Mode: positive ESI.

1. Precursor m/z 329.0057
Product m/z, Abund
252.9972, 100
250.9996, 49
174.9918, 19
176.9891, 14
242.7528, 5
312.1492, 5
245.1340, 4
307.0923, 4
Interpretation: Formula candidates: C11H9N2O8S+, score 0.30. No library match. RT = 1.7 min

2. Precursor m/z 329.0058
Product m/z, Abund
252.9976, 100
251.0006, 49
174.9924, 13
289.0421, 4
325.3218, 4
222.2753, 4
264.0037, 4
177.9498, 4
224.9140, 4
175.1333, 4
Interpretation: Formula candidates: C9H12N2NaO6P2+, score 0.12. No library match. RT = 2.3 min

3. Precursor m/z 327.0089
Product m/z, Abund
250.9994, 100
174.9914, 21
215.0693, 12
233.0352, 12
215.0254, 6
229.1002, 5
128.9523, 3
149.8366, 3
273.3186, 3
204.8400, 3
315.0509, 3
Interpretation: Best ion formula, uncertain: C9H19Cl3O4P+. (p = 0.57). RT = 2.5 min

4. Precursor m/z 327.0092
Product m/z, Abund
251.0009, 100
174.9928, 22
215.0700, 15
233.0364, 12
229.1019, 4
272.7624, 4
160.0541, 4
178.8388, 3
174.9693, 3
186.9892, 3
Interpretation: Best ion formula, uncertain: C9H19Cl3O4P+. RT = 3.3 min

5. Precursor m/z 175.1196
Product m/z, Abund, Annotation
158.0928, 100, C6H12N3O2+
157.1089, 60, C6H13N4O+
116.0708, 53, C5H10NO2+ from *CCCC(N)C(=O)O
130.0978, 40, C5H12N3O+
112.0871, 4, C5H10N3+
114.1027, 3, 
115.0871, 3, 
140.0820, 3, 
113.0710, 1, 
Interpretation: Likely Arginine, NC(N)=NCCCC(N)C(=O)O (C6H14N4O2, [M+H]+). Class: Carboxylic acids and derivatives. (p = 0.88). RT = 4.2 min.
Candidates for C6H14N4O2 [M+H]+, with the chance of each: 88% Arginine, NC(N)=NCCCC(N)C(=O)O; 12% not listed

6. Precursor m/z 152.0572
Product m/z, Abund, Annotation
135.0308, 100, C5H3N4O+
110.0359, 14, C4H4N3O+
110.6065, 5, 
111.4866, 4, 
115.5916, 4, 
Interpretation: Composition C5H6N5O+; not identified further. (p = 1.00). RT = 4.3 min

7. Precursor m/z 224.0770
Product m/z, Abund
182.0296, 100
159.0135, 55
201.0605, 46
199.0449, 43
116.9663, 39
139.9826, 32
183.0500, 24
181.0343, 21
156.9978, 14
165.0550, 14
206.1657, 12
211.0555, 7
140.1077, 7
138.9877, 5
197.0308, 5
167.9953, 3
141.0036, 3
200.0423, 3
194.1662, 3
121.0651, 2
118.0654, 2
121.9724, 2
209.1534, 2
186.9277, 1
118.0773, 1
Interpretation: Precursor loses C3H6 to 182.0296. No formula scored well. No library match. RT = 4.9 min

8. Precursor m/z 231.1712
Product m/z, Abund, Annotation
172.0977, 100, C8H14NO3+
130.0869, 97, C6H12NO2+
126.0919, 61, C7H12NO+
189.1609, 27, 
154.0871, 20, C8H12NO2+
213.1607, 19, C11H21N2O2+
213.1241, 17, 
128.1076, 14, C7H14NO+
199.1094, 13, 
187.1811, 6, C10H23N2O+
213.0872, 4, 
214.1554, 3, 
144.1385, 3, 
169.0975, 3, 
195.1124, 3, 
143.1540, 3, 
181.0972, 2, 
144.1019, 2, 
216.0921, 1, 
188.1760, 1, 
113.0599, 1, 
152.0917, 1, 
208.8049, 1, 
183.1140, 1, 
181.7970, 1, 
127.9083, 1, 
Interpretation: Ion C11H23N2O3+, likely [M+H]+ of C11H22N2O3; structure open. Class: Carboxylic acids and derivatives. (p = 0.85). RT = 5.0 min.
Candidates for C11H22N2O3 [M+H]+, with the chance of each: 8% 2-acetamido-6-(propylamino)hexanoic acid, CCCNCCCCC(NC(C)=O)C(=O)O; 3% 2-acetamido-6-(propan-2-ylamino)hexanoic acid, CC(=O)NC(CCCCNC(C)C)C(=O)O; 89% not listed

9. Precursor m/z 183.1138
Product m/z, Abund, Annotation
165.1030, 100, C9H13N2O+
135.0922, 35, C8H11N2+
121.0764, 20, C7H9N2+
155.0475, 7, 
127.0156, 1, 
Interpretation: Best ion formula, uncertain: C9H15N2O2+. (p = 0.77). RT = 5.0 min

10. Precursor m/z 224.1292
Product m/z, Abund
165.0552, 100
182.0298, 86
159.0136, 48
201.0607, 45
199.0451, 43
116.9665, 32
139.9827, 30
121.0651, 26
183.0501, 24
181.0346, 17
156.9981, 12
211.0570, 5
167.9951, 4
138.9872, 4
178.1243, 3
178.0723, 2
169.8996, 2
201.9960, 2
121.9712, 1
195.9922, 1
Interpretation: Best ion formula, uncertain: C12H18NO3+. This spectrum alone may not be enough to confirm it. Much of the strong signal is not assigned to this ion. RT = 5.1 min

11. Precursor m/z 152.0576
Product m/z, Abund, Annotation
135.0304, 100, C5H3N4O+
110.0349, 17, C4H4N3O+
134.2317, 4, 
123.2083, 4, 
135.8421, 4, 
125.7791, 3, 
Interpretation: Best ion formula, uncertain: C5H6N5O+. (p = 0.88). RT = 5.7 min

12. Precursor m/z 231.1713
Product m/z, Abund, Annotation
172.0975, 100, C8H14NO3+
130.0866, 97, C6H12NO2+
126.0917, 66, C7H12NO+
189.1602, 23, C9H21N2O2+
154.0869, 22, C8H12NO2+
213.1598, 14, C11H21N2O2+
128.1074, 13, C7H14NO+
187.1814, 7, C10H23N2O+
213.1077, 3, 
144.1397, 3, 
144.1033, 3, 
143.1553, 2, 
213.1259, 2, 
226.1474, 1, 
174.1812, 1, 
135.8811, 1, 
204.1387, 1, 
205.9363, 1, 
131.0791, 1, 
Interpretation: Ion C11H23N2O3+, likely [M+H]+ of C11H22N2O3; structure open. (p = 0.85). RT = 5.9 min.
Candidates for C11H22N2O3 [M+H]+, with the chance of each: 8% 2-acetamido-6-(propylamino)hexanoic acid, CCCNCCCCC(NC(C)=O)C(=O)O; 3% 2-acetamido-6-(propan-2-ylamino)hexanoic acid, CC(=O)NC(CCCCNC(C)C)C(=O)O; 89% not listed

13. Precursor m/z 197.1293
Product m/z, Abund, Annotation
165.1025, 100, C9H13N2O+
121.0761, 19, C7H9N2+
179.1182, 19, C10H15N2O+
135.0919, 12, C8H11N2+
149.1077, 2, 
Interpretation: Best ion formula, uncertain: C10H17N2O2+. A better scan would help confirm this. (p = 0.72). RT = 6.8 min.
Candidates for C10H16N2O2 [M+H]+, with the chance of each: 12% 2-[6-ethyl-5-(2-hydroxyethyl)pyrazin-2-yl]ethanol, CCc1nc(CCO)cnc1CCO; 88% not listed

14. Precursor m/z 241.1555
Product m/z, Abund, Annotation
199.1445, 100, C10H19N2O2+
122.0966, 24, C8H12N+
140.1072, 19, 
181.1338, 16, 
209.1289, 13, C11H17N2O2+
196.0969, 13, C10H14NO3+
223.1447, 12, C12H19N2O2+
182.1181, 11, 
164.1074, 8, C10H14NO+
128.1070, 6, C7H14NO+
199.0443, 5, 
111.0917, 4, C6H11N2+
112.0757, 4, C6H10NO+
135.0913, 4, 
123.0802, 4, 
179.1182, 3, 
223.1185, 3, 
144.1018, 3, 
191.1183, 3, 
149.1073, 3, 
241.1561, 2, precursor
156.9971, 2, 
139.1234, 2, 
181.0971, 2, 
209.0931, 1, 
142.0856, 1, 
218.9194, 1, 
157.1020, 1, 
Interpretation: Best ion formula, uncertain: C12H21N2O3+. (p = 0.56). RT = 7.3 min

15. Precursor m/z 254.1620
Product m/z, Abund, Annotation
194.1296, 100, C10H16N3O+
195.1133, 75, C10H15N2O2+
237.1354, 35, C11H17N4O2+
220.1087, 8, 
212.1402, 5, C10H18N3O2+
166.1345, 2, 
141.1028, 2, 
Interpretation: Tentatively Verpacamide A, NC(N)=NCCCC1NC(=O)C2CCCN2C1=O or a related isomer (C11H19N5O2, [M+H]+). (p = 0.57). RT = 7.4 min.
Candidates for C11H19N5O2 [M+H]+, with the chance of each: 57% Verpacamide A, NC(N)=NCCCC1NC(=O)C2CCCN2C1=O; 43% not listed

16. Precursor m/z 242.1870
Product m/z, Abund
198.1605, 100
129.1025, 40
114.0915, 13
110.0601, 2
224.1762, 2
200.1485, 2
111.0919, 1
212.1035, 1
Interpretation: Formula candidates: C12H24N3O2+, score 0.78. The first would be C12H23N3O2 as [M+H]+. If C12H24N3O2+: fragment formulas: 198.1605 C10H20N3O+, 129.1025 C6H13N2O+, 114.0915 C6H12NO+. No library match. RT = 7.4 min

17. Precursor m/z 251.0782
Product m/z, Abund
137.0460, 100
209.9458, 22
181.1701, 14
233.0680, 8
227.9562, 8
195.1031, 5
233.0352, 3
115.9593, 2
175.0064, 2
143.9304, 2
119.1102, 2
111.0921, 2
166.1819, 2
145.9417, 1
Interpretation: Formula candidates: C8H16N2O5P+, score 0.44; C10H11N4O4+, score 0.43. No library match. RT = 7.6 min

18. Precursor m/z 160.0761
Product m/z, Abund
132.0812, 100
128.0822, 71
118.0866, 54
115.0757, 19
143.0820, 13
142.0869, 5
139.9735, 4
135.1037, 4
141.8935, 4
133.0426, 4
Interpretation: Precursor loses CO to 132.0812. Fragments with one fitting formula: 132.0812 C9H10N+. No formula scored well. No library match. RT = 8.1 min

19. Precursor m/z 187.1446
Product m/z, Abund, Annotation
128.1072, 100, C7H14NO+
145.1339, 79, C7H17N2O+
169.1340, 27, C9H17N2O+
130.9379, 4, 
167.9614, 2, 
Interpretation: Tentatively N-(5-acetamidopentyl)acetamide, CC(=O)NCCCCCNC(C)=O (C9H18N2O2, [M+H]+). (p = 0.59). RT = 8.2 min.
Candidates for C9H18N2O2 [M+H]+, with the chance of each: 59% N-(5-acetamidopentyl)acetamide, CC(=O)NCCCCCNC(C)=O; 41% not listed

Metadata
Organism or sample type: Actinomycetes
Study design: Actinomycete strains were extracted with different solvents and profiled by LC-MS/MS to mine peptides and other novel compounds. The design compares extracts of several strains and extraction fractions.
This injection: extract: dichloromethane/methanol
Title: T ISH SEVEN STRAIN MODELLING
